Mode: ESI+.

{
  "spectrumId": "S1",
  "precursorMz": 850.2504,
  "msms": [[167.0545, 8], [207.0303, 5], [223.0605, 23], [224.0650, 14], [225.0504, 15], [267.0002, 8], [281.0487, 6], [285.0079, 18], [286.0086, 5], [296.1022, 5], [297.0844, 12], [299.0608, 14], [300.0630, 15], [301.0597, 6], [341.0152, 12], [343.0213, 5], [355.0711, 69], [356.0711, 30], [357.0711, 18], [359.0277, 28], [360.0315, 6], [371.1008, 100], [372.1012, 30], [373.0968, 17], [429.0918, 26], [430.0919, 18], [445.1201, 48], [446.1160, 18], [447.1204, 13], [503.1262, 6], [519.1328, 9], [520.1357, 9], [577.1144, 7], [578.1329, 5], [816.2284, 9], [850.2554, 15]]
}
Likely siloxane background ion. Retention time: 6.8 min.

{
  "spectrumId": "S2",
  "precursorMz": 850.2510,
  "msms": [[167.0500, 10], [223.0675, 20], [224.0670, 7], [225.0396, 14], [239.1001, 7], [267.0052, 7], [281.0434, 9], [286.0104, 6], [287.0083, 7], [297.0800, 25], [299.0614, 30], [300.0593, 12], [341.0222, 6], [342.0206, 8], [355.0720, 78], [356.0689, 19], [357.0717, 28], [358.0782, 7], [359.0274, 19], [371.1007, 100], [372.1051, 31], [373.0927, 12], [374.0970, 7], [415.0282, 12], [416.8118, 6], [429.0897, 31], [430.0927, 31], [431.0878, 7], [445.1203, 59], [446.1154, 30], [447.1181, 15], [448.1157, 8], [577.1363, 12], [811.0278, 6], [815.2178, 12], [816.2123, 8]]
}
Likely siloxane background ion. A better scan would help confirm this. Retention time: 6.8 min.

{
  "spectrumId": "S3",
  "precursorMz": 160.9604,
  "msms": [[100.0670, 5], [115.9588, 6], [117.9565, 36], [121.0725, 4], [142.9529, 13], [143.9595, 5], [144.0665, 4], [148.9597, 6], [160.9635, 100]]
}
Likely inorganic or metal-containing ion. A better scan would help confirm this. Retention time: 6.5 min.

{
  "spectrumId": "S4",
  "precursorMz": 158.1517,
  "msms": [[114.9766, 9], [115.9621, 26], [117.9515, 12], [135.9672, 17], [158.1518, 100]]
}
Likely inorganic or metal-containing ion. A better scan would help confirm this. Retention time: 6.4 min.

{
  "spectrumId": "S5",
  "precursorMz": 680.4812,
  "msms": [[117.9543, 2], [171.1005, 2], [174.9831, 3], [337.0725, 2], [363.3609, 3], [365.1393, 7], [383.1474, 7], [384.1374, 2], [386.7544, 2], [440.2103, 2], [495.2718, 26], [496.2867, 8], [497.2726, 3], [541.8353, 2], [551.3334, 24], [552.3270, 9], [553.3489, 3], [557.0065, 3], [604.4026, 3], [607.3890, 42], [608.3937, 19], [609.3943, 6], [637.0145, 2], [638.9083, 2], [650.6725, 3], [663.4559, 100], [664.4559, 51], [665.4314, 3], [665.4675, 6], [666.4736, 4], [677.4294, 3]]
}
[M+NH4]+ of C42H63O4P; best candidate, uncertain: Tris(2,4-di-tert-butylphenyl)phosphate, CC(C)(C)c1ccc(OP(=O)(Oc2ccc(C(C)(C)C)cc2C(C)(C)C)Oc2ccc(C(C)(C)C)cc2C(C)(C)C)c(C(C)(C)C)c1. Retention time: 6.3 min.
Fragment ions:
552.3270: C33H47NO4P+
607.3890: C38H56O4P+
663.4559: C42H64O4P+
Candidates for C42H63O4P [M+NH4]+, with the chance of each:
Tris(2,4-di-tert-butylphenyl)phosphate, CC(C)(C)c1ccc(OP(=O)(Oc2ccc(C(C)(C)C)cc2C(C)(C)C)Oc2ccc(C(C)(C)C)cc2C(C)(C)C)c(C(C)(C)C)c1 (0.63)
something else (0.37)

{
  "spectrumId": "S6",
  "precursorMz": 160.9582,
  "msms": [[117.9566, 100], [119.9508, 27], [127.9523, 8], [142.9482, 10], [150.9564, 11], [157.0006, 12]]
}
Likely inorganic or metal-containing ion. A better scan would help confirm this. Retention time: 6.5 min.

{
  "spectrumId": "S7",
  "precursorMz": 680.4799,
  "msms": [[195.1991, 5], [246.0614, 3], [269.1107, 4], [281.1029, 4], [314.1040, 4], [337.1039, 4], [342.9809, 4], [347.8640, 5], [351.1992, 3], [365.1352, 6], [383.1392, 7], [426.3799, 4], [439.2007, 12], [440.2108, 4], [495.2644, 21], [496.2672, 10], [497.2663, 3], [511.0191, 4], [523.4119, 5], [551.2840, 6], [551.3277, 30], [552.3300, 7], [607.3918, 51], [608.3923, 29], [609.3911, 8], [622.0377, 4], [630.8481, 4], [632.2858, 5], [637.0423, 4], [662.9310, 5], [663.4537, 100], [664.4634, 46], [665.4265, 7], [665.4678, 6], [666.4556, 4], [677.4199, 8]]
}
[M+NH4]+ of C42H63O4P; best candidate, uncertain: Tris(2,4-di-tert-butylphenyl)phosphate, CC(C)(C)c1ccc(OP(=O)(Oc2ccc(C(C)(C)C)cc2C(C)(C)C)Oc2ccc(C(C)(C)C)cc2C(C)(C)C)c(C(C)(C)C)c1. Retention time: 6.3 min.
Fragment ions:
383.1392: C22H24O4P+
439.2007: C26H32O4P+
495.2644: C30H40O4P+
551.3277: C34H48O4P+
607.3918: C38H56O4P+
663.4537: C42H64O4P+
Candidates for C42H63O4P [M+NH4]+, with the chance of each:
Tris(2,4-di-tert-butylphenyl)phosphate, CC(C)(C)c1ccc(OP(=O)(Oc2ccc(C(C)(C)C)cc2C(C)(C)C)Oc2ccc(C(C)(C)C)cc2C(C)(C)C)c(C(C)(C)C)c1 (0.61)
something else (0.39)

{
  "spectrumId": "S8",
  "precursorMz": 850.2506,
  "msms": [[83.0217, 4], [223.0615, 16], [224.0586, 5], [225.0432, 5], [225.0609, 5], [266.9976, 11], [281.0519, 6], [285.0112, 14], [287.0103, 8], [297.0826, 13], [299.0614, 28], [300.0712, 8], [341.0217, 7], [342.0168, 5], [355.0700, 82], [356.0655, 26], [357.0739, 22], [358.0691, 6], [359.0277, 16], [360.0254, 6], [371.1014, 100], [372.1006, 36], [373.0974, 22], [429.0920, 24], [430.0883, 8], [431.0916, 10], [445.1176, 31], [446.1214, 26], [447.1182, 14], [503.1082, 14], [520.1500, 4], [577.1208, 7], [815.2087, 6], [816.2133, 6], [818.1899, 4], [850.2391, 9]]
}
Likely siloxane background ion. A better scan would help confirm this. Retention time: 6.8 min.

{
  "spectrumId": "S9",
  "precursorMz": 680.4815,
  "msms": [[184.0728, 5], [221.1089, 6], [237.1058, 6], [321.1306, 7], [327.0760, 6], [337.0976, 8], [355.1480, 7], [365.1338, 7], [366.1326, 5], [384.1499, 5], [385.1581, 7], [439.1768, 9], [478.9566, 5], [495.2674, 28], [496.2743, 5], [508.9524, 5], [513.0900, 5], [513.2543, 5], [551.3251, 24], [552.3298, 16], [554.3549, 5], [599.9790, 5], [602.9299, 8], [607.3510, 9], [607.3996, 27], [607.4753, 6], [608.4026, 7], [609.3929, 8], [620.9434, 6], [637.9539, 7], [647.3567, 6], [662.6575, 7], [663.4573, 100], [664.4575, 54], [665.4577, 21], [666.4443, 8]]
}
Ion formula probably C42H67NO4P+. A better scan would help confirm this. Retention time: 6.3 min.
Fragment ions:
184.0728: C5H15NO4P+
385.1581: C22H26O4P+
495.2674: C30H40O4P+
551.3251: C34H48O4P+
663.4573: C42H64O4P+

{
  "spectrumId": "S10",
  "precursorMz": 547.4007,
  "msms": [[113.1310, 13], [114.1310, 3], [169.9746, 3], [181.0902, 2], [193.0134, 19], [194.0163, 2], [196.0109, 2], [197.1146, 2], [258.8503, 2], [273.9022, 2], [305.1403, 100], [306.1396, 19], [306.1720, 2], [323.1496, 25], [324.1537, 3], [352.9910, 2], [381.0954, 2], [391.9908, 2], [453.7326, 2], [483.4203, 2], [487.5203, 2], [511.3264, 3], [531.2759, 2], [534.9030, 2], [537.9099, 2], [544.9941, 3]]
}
The ion is C33H55O6+. Retention time: 7.2 min.

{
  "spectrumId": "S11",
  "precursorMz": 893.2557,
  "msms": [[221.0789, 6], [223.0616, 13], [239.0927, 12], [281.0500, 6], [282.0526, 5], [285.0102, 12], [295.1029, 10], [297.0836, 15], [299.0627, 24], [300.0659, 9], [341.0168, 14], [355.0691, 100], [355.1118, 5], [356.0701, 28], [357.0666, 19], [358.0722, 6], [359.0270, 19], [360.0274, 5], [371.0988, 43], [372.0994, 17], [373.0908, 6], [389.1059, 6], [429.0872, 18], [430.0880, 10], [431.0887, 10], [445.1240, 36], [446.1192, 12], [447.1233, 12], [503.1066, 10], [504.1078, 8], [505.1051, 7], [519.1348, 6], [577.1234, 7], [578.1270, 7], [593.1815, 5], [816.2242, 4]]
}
Likely siloxane background ion. A better scan would help confirm this. Retention time: 6.8 min.

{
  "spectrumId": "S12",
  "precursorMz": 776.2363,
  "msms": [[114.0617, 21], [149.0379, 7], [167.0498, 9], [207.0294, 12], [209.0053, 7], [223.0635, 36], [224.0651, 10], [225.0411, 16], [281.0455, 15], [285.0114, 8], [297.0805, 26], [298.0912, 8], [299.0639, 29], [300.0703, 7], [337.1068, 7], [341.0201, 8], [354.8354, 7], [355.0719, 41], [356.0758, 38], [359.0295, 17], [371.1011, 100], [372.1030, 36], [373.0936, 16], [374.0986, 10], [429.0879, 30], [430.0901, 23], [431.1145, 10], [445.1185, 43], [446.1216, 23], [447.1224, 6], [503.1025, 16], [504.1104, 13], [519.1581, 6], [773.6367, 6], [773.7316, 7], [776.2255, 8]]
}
Likely siloxane background ion. A better scan would help confirm this. Retention time: 6.4 min.

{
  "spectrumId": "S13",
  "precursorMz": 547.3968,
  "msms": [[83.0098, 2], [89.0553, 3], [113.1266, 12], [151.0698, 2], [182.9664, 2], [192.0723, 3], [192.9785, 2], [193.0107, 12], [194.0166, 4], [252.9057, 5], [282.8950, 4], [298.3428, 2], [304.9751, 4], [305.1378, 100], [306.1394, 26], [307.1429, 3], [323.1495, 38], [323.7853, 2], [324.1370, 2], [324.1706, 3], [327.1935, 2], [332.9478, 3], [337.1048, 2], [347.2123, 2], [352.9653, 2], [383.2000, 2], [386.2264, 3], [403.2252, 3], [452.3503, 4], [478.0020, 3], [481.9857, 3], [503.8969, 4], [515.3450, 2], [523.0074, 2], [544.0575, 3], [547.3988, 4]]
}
Likely formula C33H54O6 ([M+H]+, ion C33H55O6+). A better scan would help confirm this. Retention time: 7.2 min.
Fragment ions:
193.0107: C9H5O5+
305.1378: C17H21O5+
323.1495: C17H23O6+
547.3988: C33H55O6+ (precursor)
Candidates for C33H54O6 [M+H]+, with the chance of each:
Tris(2-ethylhexyl)trimellitate, CCCCC(CC)COC(=O)c1ccc(C(=O)OCC(CC)CCCC)c(C(=O)OCC(CC)CCCC)c1 (0.20)
trioctyl benzene-1,2,4-tricarboxylate, CCCCCCCCOC(=O)c1ccc(C(=O)OCCCCCCCC)c(C(=O)OCCCCCCCC)c1 (0.17)
CCCCCC(C)COC(=O)c1ccc(C(=O)OCCC(C)CCCC)c(C(=O)OCCCCC(C)CC)c1 (0.03)
trioctan-2-yl benzene-1,2,4-tricarboxylate, CCCCCCC(C)OC(=O)c1ccc(C(=O)OC(C)CCCCCC)c(C(=O)OC(C)CCCCCC)c1 (0.03)
something else (0.57)

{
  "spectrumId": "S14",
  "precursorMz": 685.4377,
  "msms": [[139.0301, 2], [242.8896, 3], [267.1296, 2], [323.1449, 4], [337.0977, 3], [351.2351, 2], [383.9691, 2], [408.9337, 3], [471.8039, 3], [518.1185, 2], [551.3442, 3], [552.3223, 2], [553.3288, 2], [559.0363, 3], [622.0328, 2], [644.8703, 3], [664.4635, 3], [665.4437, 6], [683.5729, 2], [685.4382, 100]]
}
The ion is C42H63NaO4P+. Another ion of the same compound would help confirm this. Retention time: 6.3 min.

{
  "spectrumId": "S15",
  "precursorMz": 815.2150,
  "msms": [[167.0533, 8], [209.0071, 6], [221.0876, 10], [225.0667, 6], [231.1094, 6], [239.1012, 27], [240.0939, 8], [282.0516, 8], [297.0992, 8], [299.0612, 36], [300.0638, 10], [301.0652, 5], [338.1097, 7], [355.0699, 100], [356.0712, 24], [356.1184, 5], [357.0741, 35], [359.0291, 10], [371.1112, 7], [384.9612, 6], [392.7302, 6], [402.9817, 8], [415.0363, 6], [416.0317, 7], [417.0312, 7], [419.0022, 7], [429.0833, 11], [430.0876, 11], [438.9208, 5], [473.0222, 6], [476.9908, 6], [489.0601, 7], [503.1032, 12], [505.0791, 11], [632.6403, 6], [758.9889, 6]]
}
Likely siloxane background ion. A better scan would help confirm this. Retention time: 6.8 min.

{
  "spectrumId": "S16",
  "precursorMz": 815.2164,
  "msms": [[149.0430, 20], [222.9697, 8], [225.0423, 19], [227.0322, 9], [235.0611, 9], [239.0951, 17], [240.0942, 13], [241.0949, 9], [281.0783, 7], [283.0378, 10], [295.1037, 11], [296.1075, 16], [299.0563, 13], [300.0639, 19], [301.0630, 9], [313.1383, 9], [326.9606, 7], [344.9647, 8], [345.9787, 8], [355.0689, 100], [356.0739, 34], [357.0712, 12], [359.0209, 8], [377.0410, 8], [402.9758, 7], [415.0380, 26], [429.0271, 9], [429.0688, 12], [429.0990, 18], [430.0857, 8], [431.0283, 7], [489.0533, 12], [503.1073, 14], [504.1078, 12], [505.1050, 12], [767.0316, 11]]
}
Likely siloxane background ion. A better scan would help confirm this. Retention time: 6.8 min.

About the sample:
Species: Homo sapiens
MS platform: maXis
Clinical group: healthy
Material: urine
Title: DrugMetabolism
Keywords: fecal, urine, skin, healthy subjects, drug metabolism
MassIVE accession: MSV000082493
